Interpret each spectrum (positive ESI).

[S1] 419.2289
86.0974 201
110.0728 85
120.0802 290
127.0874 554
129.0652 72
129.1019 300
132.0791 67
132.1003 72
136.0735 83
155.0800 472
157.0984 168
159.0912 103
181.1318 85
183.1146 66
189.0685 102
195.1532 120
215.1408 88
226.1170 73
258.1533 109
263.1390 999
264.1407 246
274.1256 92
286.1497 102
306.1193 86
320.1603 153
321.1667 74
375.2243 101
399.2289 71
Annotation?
Ion C21H31N4O5+, likely [M+H]+ of C21H30N4O5; structure open. (p = 0.76). Eluted at 2.6 min.
Fragment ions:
  320.1603 C16H22N3O4+ loss of C5H9NO
  263.1390 C14H19N2O3+
  159.0912 C10H11N2+
  129.1019 C6H13N2O+
  129.0652 C5H9N2O2+
  127.0874 C6H11N2O+
  120.0802 C8H10N+
  86.0974 C5H12N+
Structure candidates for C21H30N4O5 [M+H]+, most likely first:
  CCC(C)C(NC(N)=O)C(=O)NC(Cc1ccccc1)C(=O)N1CCCC1C(=O)O (in silico) (0.05)
  CC(C)C(N)C(=O)NCC(=O)N1CCCC1C(=O)NC(Cc1ccccc1)C(=O)O (in silico) (0.03)
  CN(C)C(CCC(N)=O)C(=O)N1CCCC1C(=O)NC(Cc1ccccc1)C(=O)O (in silico) (0.03)
  something else (0.89)

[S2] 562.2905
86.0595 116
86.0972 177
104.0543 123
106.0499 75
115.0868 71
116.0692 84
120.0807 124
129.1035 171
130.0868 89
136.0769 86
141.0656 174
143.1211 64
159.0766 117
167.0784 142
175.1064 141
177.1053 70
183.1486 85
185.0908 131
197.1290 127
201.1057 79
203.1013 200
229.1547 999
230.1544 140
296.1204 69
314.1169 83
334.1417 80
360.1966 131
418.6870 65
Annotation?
Ion C24H44N5O8S+, likely [M+H]+ of C24H43N5O8S; structure open. A better scan would help confirm this. (p = 0.92). Eluted at 2.6 min.
Fragment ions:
  334.1417 C13H24N3O5S+
  314.1169 C13H20N3O4S+
  230.1544 C15H20NO+
  229.1547 C11H21N2O3+
  201.1057 C9H17N2OS+
  197.1290 C10H17N2O2+
  185.0908 C6H11N5O2+•
  183.1486 C10H19N2O+
  177.1053 C7H17N2OS+
  159.0766 C6H11N2O3+
  141.0656 C6H9N2O2+
  130.0868 C6H12NO2+
  120.0807 C8H10N+
  115.0868 C5H11N2O+
  106.0499 C3H8NO3+
  86.0972 C5H12N+
  86.0595 C4H8NO+

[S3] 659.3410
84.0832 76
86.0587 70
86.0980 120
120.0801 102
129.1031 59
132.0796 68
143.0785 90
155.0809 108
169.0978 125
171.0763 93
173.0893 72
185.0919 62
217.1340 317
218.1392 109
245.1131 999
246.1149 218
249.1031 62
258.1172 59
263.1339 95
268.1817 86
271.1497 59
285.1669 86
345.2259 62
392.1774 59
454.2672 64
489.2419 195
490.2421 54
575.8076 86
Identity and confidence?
Ion formula probably C32H47N6O9+. (p = 0.58). Eluted at 2.6 min.
Fragment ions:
  490.2421 C26H36NO8+
  489.2419 C20H35N5O9+•
  392.1774 C14H26N5O8+
  268.1817 C17H22N3+
  263.1339 C9H19N4O5+
  258.1172 C8H20NO8+
  249.1031 C16H13N2O+
  217.1340 C13H17N2O+
  185.0919 C8H13N2O3+
  171.0763 C7H11N2O3+
  169.0978 C8H13N2O2+
  155.0809 C7H11N2O2+
  129.1031 C6H13N2O+
  120.0801 C8H10N+
Structure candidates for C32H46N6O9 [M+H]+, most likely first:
  CC(NC(=O)C(N)C(C)C)C(=O)N1CCCC1C(=O)NC(Cc1ccccc1)C(=O)N1CCCC1C(=O)NC(CCC(=O)O)C(=O)O (0.37)
  something else (0.63)

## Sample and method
MS platform: maXis
This injection: run type: medium control; time: 72 h anaerobic incubation; strain: Propionibacterium acnes HL036PA1; method: polar C18 reverse phase, positive ESI, maXis Q-ToF; extract: methanol; medium: fecal culture medium with bile salts
Project: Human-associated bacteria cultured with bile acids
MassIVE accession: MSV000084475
